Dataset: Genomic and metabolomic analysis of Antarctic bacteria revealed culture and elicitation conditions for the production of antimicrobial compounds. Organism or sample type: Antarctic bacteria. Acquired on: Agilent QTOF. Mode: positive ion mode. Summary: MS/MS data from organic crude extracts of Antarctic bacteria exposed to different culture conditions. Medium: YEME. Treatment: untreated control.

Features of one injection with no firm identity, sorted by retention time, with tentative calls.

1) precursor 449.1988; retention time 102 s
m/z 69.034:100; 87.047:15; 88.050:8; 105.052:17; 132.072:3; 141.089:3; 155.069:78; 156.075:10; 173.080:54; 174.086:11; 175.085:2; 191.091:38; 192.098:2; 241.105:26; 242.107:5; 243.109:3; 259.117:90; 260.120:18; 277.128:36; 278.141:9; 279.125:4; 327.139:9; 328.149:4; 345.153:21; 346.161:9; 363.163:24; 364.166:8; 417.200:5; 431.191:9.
[M+H]+ of C20H32O11; best candidate, uncertain: CC(O)CC(=O)OC(C)CC(=O)OC(C)CC(=O)OC(C)CC(=O)OC(C)CC(=O)O. Likely class: Carboxylic acids and derivatives.
Assigned peaks: 69.034: C4H5O+; 155.069: C8H11O3+; 173.080: C8H13O4+; 191.091: C8H15O5+; 241.105: C12H17O5+; 259.117: C12H19O6+; 277.128: C12H21O7+; 345.153: C16H25O8+; 363.163: C16H27O9+ loss of C4H6O2; 431.191: C20H31O10+ loss of H2O
Chance of each structure for C20H32O11 [M+H]+: CC(O)CC(=O)OC(C)CC(=O)OC(C)CC(=O)OC(C)CC(=O)OC(C)CC(=O)O 65%; other 35%

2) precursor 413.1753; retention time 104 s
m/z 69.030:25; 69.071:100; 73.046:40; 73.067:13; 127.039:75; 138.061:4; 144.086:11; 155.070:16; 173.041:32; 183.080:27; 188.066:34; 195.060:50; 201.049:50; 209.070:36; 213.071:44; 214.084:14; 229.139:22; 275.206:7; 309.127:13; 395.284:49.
Likely formula C18H30O9 ([M+Na]+, ion C18H30NaO9+). Likely class: Carboxylic acids and derivatives. This scan alone may not settle the call.
Assigned peaks: 69.030: C2H6NaO+; 69.071: C5H9+; 127.039: C6H7O3+; 155.070: C8H11O3+; 173.041: C5H10NaO5+; 183.080: C13H11O+; 213.071: C8H14NaO5+; 229.139: C10H22NaO4+; 309.127: C14H22NaO6+
Chance of each structure for C18H30O9 [M+Na]+: CCOC(=O)CC(C)OC(=O)CC(C)OC(=O)CC(C)OC(=O)CC(C)O (in silico) 13%; other 87%

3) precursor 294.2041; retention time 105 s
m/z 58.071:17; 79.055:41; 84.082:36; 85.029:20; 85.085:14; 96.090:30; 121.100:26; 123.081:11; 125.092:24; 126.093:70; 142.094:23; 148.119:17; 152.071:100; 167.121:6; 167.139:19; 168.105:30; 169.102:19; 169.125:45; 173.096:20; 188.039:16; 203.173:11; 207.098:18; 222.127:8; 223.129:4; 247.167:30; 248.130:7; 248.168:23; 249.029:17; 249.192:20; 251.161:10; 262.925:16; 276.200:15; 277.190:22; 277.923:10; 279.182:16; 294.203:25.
Tentative composition C17H28NO3+. This scan alone may not settle the call. Much of the strong signal is not assigned to this ion.

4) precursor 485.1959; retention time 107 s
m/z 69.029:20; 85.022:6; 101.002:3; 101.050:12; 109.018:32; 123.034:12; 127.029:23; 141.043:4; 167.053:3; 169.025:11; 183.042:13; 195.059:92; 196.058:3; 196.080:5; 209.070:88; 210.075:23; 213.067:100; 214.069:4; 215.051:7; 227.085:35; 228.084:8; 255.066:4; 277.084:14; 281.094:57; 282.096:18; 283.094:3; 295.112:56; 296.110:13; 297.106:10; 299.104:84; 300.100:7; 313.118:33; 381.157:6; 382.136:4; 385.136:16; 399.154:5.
Ion formula C21H34NaO11+; adduct and structure open. This scan alone may not settle the call. Much of the strong signal is not assigned to this ion.

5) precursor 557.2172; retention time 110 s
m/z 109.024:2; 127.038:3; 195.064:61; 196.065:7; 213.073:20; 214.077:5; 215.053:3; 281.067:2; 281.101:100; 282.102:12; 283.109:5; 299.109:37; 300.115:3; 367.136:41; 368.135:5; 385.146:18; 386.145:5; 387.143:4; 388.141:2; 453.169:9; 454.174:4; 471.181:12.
Likely CC(O)CC(=O)OC(C)CC(=O)OC(C)CC(=O)OC(C)CC(=O)OC(C)CC(=O)OC(C)CC(=O)O (C24H38O13, [M+Na]+). Likely class: Carboxylic acids and derivatives.
Assigned peaks: 453.169: C20H30NaO10+
Chance of each structure for C24H38O13 [M+Na]+: CC(O)CC(=O)OC(C)CC(=O)OC(C)CC(=O)OC(C)CC(=O)OC(C)CC(=O)OC(C)CC(=O)O 78%; other 22%

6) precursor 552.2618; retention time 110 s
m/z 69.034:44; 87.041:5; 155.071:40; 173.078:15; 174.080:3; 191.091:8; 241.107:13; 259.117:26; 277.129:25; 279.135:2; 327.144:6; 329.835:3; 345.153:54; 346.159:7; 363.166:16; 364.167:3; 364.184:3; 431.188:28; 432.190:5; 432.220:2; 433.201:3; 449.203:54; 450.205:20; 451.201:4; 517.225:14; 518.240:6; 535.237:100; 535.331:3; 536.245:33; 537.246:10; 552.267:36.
Likely CC(O)CC(=O)OC(C)CC(=O)OC(C)CC(=O)OC(C)CC(=O)OC(C)CC(=O)OC(C)CC(=O)O (C24H38O13, [M+NH4]+). Likely class: Carboxylic acids and derivatives.
Assigned peaks: 69.034: C4H5O+; 155.071: C8H11O3+; 191.091: C8H15O5+; 241.107: C12H17O5+; 259.117: C12H19O6+; 277.129: C12H21O7+; 327.144: C16H23O7+; 345.153: C16H25O8+; 363.166: C16H27O9+; 431.188: C20H31O10+; 449.203: C20H33O11+; 517.225: C24H37O12+ loss of H2O + NH3; 535.237: C24H39O13+ loss of NH3; 552.267: precursor
Chance of each structure for C24H38O13 [M+NH4]+: CC(O)CC(=O)OC(C)CC(=O)OC(C)CC(=O)OC(C)CC(=O)OC(C)CC(=O)OC(C)CC(=O)O 74%; other 26%

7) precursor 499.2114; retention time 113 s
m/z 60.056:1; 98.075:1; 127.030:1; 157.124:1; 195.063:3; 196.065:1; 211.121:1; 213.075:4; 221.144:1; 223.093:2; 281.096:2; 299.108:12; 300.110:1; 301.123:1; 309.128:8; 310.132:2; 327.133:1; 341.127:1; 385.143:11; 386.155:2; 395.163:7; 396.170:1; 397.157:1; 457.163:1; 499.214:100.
Likely formula C22H36O11 ([M+Na]+, ion C22H36NaO11+). This scan alone may not settle the call.
Assigned peaks: 213.075: C10H13O5+; 223.093: C10H16NaO4+; 299.108: C12H20NaO7+; 301.123: C12H22NaO7+; 309.128: C14H22NaO6+; 385.143: C16H26NaO9+; 395.163: C18H28NaO8+; 457.163: C19H30NaO11+ loss of C3H6; 499.214: precursor
Chance of each structure for C22H36O11 [M+Na]+: CCOC(=O)CC(C)OC(=O)CC(C)OC(=O)CC(C)OC(=O)CC(C)OC(=O)CC(C)O (in silico) 18%; other 82%

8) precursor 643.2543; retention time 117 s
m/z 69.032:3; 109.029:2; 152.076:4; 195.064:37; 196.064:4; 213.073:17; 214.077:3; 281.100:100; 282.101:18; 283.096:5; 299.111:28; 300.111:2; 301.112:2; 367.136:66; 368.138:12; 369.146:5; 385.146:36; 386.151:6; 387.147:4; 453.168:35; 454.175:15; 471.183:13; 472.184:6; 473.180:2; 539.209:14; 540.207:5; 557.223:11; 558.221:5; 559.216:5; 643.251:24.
Likely CC(O)CC(=O)OC(C)CC(=O)OC(C)CC(=O)OC(C)CC(=O)OC(C)CC(=O)OC(C)CC(=O)OC(C)CC(=O)O (C28H44O15, [M+Na]+). Likely class: Carboxylic acids and derivatives.
Assigned peaks: 195.064: C10H11O4+; 387.147: C14H27O12+; 453.168: C20H30NaO10+; 643.251: precursor
Chance of each structure for C28H44O15 [M+Na]+: CC(O)CC(=O)OC(C)CC(=O)OC(C)CC(=O)OC(C)CC(=O)OC(C)CC(=O)OC(C)CC(=O)OC(C)CC(=O)O 79%; other 21%

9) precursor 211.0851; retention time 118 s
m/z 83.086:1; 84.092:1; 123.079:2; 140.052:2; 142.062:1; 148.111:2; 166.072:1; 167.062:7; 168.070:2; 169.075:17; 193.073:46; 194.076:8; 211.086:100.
Ion formula C13H11N2O+; adduct and structure open. This scan alone may not settle the call.

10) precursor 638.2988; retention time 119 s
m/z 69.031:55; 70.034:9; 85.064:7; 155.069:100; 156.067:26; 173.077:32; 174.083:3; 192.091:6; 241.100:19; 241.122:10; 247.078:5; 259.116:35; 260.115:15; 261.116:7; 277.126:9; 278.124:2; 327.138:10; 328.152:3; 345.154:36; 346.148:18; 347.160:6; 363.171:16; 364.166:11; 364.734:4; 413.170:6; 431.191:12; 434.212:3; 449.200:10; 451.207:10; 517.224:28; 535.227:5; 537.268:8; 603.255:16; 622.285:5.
[M+NH4]+ of C28H44O15; best candidate, uncertain: CC(O)CC(=O)OC(C)CC(=O)OC(C)CC(=O)OC(C)CC(=O)OC(C)CC(=O)OC(C)CC(=O)OC(C)CC(=O)O. Likely class: Carboxylic acids and derivatives. This scan alone may not settle the call.
Assigned peaks: 85.064: C5H9O+; 155.069: C8H11O3+; 241.100: C19H13+; 241.122: C16H17O2+; 247.078: C10H15O7+; 259.116: C12H19O6+; 260.115: C11H18NO6+; 277.126: C12H21O7+; 327.138: C23H19O2+; 345.154: C16H25O8+; 346.148: C15H24NO8+; 431.191: C20H31O10+; 449.200: C20H33O11+; 517.224: C24H37O12+
Chance of each structure for C28H44O15 [M+NH4]+: CC(O)CC(=O)OC(C)CC(=O)OC(C)CC(=O)OC(C)CC(=O)OC(C)CC(=O)OC(C)CC(=O)OC(C)CC(=O)O 69%; other 31%

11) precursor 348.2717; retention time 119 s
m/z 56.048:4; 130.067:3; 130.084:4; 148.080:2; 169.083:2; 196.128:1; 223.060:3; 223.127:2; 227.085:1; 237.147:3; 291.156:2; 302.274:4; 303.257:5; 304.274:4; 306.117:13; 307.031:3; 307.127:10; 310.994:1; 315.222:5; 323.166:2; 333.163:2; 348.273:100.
Tentative composition C18H38NO5+. Another ion of the same compound would help confirm this.

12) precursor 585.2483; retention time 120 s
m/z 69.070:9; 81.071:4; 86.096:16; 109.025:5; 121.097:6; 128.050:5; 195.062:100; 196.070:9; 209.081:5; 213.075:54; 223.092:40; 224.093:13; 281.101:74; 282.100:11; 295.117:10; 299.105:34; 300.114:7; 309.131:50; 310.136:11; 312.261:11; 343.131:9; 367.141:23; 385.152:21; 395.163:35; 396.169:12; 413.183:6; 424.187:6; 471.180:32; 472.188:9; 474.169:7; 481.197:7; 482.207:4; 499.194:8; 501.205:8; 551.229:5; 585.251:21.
Low-mass fragments fit 128.050 C9H6N+, 86.096 C5H12N+, 69.070 C5H9+. Often a marker: 86.096 (leucine or isoleucine immonium); isomers are possible.

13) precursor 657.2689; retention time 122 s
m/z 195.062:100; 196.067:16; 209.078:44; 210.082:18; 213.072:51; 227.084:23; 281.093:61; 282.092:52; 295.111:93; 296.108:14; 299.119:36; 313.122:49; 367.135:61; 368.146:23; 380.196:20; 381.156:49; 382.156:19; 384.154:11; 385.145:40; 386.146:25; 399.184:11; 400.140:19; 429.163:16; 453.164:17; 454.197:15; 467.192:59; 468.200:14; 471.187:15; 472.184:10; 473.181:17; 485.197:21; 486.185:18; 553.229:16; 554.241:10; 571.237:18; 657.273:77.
Likely formula C29H46O15 ([M+Na]+, ion C29H46NaO15+). Likely class: Carboxylic acids and derivatives. Another ion of the same compound would help confirm this.
Assigned peaks: 195.062: C8H12NaO4+; 209.078: C9H14NaO4+; 213.072: C8H14NaO5+; 381.156: C19H25O8+; 399.184: C16H31O11+; 471.187: C22H31O11+; 553.229: C27H37O12+; 657.273: precursor

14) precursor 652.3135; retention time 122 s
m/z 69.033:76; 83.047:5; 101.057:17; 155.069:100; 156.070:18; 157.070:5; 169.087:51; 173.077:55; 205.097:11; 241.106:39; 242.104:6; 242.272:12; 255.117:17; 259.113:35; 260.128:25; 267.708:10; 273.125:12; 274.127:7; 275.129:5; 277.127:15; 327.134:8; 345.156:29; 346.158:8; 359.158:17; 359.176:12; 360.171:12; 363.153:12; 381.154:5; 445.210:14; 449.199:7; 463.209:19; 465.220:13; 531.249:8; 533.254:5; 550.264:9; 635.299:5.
Tentative composition C29H50NO15+. Likely class: Carboxylic acids and derivatives. This scan alone may not settle the call.
Assigned peaks: 69.033: C4H5O+; 155.069: C8H11O3+; 241.106: C12H17O5+; 255.117: C20H15+; 259.113: C19H15O+; 260.128: C15H18NO3+; 273.125: C20H17O+; 274.127: C12H20NO6+; 277.127: C12H21O7+; 327.134: C23H19O2+; 449.199: C20H33O11+; 533.254: C25H41O12+

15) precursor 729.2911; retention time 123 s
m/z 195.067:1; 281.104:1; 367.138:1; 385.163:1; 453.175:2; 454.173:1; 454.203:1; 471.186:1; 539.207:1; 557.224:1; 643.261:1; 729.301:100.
Likely formula C32H50O17 ([M+Na]+, ion C32H50NaO17+). Likely class: Carboxylic acids and derivatives. This scan alone may not settle the call.
Chance of each structure for C32H50O17 [M+Na]+: CC(O)CC(=O)OC(C)CC(=O)OC(C)CC(=O)OC(C)CC(=O)OC(C)CC(=O)OC(C)CC(=O)OC(C)CC(=O)OC(C)CC(=O)O (in silico) 21%; other 79%

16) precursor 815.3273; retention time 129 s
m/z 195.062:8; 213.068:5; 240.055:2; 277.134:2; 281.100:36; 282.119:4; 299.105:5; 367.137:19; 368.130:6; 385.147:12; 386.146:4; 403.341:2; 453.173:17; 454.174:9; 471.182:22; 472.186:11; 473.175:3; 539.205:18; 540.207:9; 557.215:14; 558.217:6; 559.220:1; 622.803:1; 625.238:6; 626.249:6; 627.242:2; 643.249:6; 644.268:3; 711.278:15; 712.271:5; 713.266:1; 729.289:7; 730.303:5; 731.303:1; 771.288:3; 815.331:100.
Likely CC(O)CC(=O)OC(C)CC(=O)OC(C)CC(=O)OC(C)CC(=O)OC(C)CC(=O)OC(C)CC(=O)OC(C)CC(=O)OC(C)CC(=O)OC(C)CC(=O)O (C36H56O19, [M+Na]+). Likely class: Carboxylic acids and derivatives.
Assigned peaks: 195.062: C8H12NaO4+; 403.341: C23H47O5+; 473.175: C23H30NaO9+; 557.215: C24H38NaO13+; 625.238: C26H41O17+; 643.249: C28H44NaO15+; 815.331: precursor
Chance of each structure for C36H56O19 [M+Na]+: CC(O)CC(=O)OC(C)CC(=O)OC(C)CC(=O)OC(C)CC(=O)OC(C)CC(=O)OC(C)CC(=O)OC(C)CC(=O)OC(C)CC(=O)OC(C)CC(=O)O 75%; other 25%
